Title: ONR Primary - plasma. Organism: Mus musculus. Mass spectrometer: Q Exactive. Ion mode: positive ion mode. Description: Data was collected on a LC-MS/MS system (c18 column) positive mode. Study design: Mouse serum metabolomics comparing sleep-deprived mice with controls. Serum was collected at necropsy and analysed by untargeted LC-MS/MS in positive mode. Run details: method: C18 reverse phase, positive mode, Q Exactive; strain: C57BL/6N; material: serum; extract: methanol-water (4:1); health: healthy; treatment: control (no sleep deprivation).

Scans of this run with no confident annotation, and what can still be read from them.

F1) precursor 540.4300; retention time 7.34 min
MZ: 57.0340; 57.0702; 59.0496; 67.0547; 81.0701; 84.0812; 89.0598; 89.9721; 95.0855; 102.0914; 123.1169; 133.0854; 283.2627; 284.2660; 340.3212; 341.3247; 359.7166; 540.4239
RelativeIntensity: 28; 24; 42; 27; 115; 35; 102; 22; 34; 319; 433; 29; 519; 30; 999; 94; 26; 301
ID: Small ions: 123.1169 C9H15+, 102.0914 C5H12NO+, 89.0598 C4H9O2+, 81.0701 C6H9+.

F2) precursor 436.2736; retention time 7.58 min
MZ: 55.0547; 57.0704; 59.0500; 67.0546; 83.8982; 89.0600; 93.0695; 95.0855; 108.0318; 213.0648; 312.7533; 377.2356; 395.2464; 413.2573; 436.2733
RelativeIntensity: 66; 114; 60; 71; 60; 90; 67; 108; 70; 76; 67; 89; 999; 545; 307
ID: Small ions: 95.0855 C7H11+, 93.0695 C7H9+, 89.0600 C4H9O2+, 67.0546 C5H7+, 57.0704 C4H9+, 55.0547 C4H7+.

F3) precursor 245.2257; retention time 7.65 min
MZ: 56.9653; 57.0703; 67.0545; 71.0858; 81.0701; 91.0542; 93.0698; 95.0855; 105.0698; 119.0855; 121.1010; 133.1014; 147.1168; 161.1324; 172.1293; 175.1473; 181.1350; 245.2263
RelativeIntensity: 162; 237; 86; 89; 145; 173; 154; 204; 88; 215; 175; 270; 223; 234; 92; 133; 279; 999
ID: The ion is C18H29+. Confidence 1.00.
Fragment ions: m/z 245.2263 precursor; m/z 175.1473 C13H19+; m/z 161.1324 C12H17+; m/z 147.1168 C11H15+; m/z 133.1014 C10H13+; m/z 121.1010 C9H13+; m/z 119.0855 C9H11+; m/z 105.0698 C8H9+; m/z 95.0855 C7H11+; m/z 93.0698 C7H9+; m/z 91.0542 C7H7+; m/z 81.0701 C6H9+; m/z 71.0858 C5H11+; m/z 67.0545 C5H7+; m/z 57.0703 C4H9+
Candidates for C18H30O [M+H-H2O]+, with the chance of each: octadeca-7,9,12,15-tetraen-6-ol, CCC=CCC=CCC=CC=CC(O)CCCCC: 44%; octadeca-3,6,10,12-tetraen-9-ol, CCC=CCC=CCC(O)C=CC=CCCCCC: 6%; octadeca-4,6,9,12-tetraen-3-ol, CCCCCC=CCC=CCC=CC=CC(O)CC: 4%; other: 46%

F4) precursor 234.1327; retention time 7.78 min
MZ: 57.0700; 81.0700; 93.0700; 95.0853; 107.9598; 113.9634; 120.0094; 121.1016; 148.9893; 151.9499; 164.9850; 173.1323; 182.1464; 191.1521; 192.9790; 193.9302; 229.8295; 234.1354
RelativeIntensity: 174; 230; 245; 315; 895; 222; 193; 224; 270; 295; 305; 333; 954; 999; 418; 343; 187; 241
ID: Small ions: 173.1323 C13H17+, 121.1016 C9H13+, 95.0853 C7H11+, 93.0700 C7H9+, 81.0700 C6H9+, 57.0700 C4H9+.

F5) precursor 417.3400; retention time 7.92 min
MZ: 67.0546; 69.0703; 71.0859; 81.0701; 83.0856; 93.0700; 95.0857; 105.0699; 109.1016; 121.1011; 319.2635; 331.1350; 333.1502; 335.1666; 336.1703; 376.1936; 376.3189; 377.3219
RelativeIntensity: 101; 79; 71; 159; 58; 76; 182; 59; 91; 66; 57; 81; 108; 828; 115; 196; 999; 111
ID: Small ions: 121.1011 C9H13+, 109.1016 C8H13+, 105.0699 C8H9+, 95.0857 C7H11+, 93.0700 C7H9+, 83.0856 C6H11+, 81.0701 C6H9+, 71.0859 C5H11+, 69.0703 C5H9+, 67.0546 C5H7+.

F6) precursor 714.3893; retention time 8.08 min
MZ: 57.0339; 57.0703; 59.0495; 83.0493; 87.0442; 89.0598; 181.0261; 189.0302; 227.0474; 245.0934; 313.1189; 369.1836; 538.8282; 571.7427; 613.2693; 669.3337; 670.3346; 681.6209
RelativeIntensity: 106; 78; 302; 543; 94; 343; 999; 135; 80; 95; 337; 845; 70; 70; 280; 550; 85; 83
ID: Mass differences fit C2H7N to 669.3337. Small ions: 89.0598 C4H9O2+, 87.0442 C4H7O2+, 83.0493 C5H7O+, 59.0495 C3H7O+, 57.0703 C4H9+, 57.0339 C3H5O+. Commonly read as 89.0598 (polyethylene glycol unit), though other structures fit.

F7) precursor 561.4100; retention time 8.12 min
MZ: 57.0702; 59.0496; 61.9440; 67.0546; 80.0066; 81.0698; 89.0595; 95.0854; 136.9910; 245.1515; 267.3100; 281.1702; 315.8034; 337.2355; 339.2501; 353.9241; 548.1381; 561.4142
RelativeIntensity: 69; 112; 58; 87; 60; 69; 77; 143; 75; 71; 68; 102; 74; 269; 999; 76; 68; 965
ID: Small ions: 95.0854 C7H11+, 89.0595 C4H9O2+, 81.0698 C6H9+, 67.0546 C5H7+, 59.0496 C3H7O+, 57.0702 C4H9+.

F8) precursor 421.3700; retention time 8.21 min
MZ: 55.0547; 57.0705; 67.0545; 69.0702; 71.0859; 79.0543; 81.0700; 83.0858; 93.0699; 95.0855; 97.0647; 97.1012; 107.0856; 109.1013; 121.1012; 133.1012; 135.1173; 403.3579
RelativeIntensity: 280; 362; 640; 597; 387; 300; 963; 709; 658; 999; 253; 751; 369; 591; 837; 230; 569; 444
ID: Small ions: 135.1173 C10H15+, 133.1012 C10H13+, 121.1012 C9H13+, 109.1013 C8H13+, 107.0856 C8H11+, 97.1012 C7H13+, 97.0647 C6H9O+, 95.0855 C7H11+, 93.0699 C7H9+, 83.0858 C6H11+, 81.0700 C6H9+, 79.0543 C6H7+, 71.0859 C5H11+, 69.0702 C5H9+, 67.0545 C5H7+, 57.0705 C4H9+, 55.0547 C4H7+.

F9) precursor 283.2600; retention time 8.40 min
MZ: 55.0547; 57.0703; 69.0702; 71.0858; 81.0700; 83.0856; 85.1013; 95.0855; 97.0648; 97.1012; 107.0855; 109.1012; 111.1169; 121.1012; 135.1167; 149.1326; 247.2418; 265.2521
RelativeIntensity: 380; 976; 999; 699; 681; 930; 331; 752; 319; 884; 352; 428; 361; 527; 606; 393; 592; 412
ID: Ion formula probably C18H35O2+. Confidence 0.80.
Fragment ions: m/z 265.2521 C18H33O+; m/z 247.2418 C18H31+; m/z 149.1326 C11H17+; m/z 135.1167 C10H15+; m/z 121.1012 C9H13+; m/z 111.1169 C8H15+; m/z 109.1012 C8H13+; m/z 107.0855 C8H11+; m/z 97.1012 C7H13+; m/z 97.0648 C6H9O+; m/z 95.0855 C7H11+; m/z 85.1013 C6H13+; m/z 83.0856 C6H11+; m/z 81.0700 C6H9+; m/z 71.0858 C5H11+; m/z 69.0702 C5H9+; m/z 57.0703 C4H9+; m/z 55.0547 C4H7+

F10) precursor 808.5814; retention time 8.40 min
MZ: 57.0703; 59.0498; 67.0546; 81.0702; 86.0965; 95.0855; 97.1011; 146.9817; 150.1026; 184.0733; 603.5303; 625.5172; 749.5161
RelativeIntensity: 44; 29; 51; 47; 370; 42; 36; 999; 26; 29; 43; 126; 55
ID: Ion C44H84NNaO8P+, likely [M+Na]+ of C44H84NO8P; structure open. Likely class: Glycerophospholipids. Confidence 0.71.
Fragment ions: m/z 603.5303 C37H72NaO4+; m/z 146.9817 C2H5NaO4P+; m/z 95.0855 C7H11+; m/z 86.0965 C5H12N+; m/z 81.0702 C6H9+; m/z 67.0546 C5H7+; m/z 57.0703 C4H9+

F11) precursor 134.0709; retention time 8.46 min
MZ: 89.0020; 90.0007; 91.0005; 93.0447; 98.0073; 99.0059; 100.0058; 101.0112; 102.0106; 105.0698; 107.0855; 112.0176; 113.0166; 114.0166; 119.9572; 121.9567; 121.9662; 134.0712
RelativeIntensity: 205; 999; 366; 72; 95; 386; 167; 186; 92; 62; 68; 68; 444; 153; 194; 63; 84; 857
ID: Ion formula probably C7H8N3+. May be an in-source fragment. Some main peaks are unassigned, so the spectrum may be mixed.

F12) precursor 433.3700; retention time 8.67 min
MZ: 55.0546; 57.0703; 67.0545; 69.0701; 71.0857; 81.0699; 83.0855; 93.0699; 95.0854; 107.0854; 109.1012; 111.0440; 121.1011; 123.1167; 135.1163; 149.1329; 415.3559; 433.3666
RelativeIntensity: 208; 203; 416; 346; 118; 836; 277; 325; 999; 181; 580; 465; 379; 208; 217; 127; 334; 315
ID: Formula candidates: C25H53O3S+ 0.56. The first would be C25H52O3S as [M+H]+. Assuming C25H53O3S+: fragments: 149.1329 C11H17+, 135.1163 C10H15+, 123.1167 C9H15+, 121.1011 C9H13+, 109.1012 C8H13+, 107.0854 C8H11+, 95.0854 C7H11+, 93.0699 C7H9+, 83.0855 C6H11+, 81.0699 C6H9+, 71.0857 C5H11+, 69.0701 C5H9+, 67.0545 C5H7+, 57.0703 C4H9+, 55.0546 C4H7+.

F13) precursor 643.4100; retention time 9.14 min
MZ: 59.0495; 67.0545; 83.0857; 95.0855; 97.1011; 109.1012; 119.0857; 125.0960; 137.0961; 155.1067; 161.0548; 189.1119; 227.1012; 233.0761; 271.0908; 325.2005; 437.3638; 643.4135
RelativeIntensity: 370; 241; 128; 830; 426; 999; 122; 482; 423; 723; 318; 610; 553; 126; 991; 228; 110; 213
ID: Small ions: 155.1067 C9H15O2+, 137.0961 C9H13O+, 125.0960 C8H13O+, 119.0857 C9H11+, 109.1012 C8H13+, 97.1011 C7H13+, 95.0855 C7H11+, 83.0857 C6H11+, 67.0545 C5H7+, 59.0495 C3H7O+.

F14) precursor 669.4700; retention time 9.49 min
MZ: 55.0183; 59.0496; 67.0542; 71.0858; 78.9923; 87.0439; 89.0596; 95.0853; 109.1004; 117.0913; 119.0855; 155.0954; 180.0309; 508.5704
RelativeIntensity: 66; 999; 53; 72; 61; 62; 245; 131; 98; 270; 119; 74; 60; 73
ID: Formula candidates: C39H66NaO7+ 0.41; C41H65O7+ 0.11. Small ions: 119.0855 C9H11+, 117.0913 C6H13O2+, 95.0853 C7H11+, 89.0596 C4H9O2+, 87.0439 C4H7O2+, 71.0858 C5H11+, 67.0542 C5H7+, 59.0496 C3H7O+, 55.0183 C3H3O+. Commonly read as 89.0596 (polyethylene glycol unit), though other structures fit.

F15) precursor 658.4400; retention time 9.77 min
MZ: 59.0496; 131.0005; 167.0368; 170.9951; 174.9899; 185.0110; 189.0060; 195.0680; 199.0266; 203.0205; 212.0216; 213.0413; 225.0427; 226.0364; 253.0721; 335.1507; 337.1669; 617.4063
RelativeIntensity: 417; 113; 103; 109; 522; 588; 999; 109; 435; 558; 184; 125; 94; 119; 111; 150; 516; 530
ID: Small ions: 59.0496 C3H7O+.
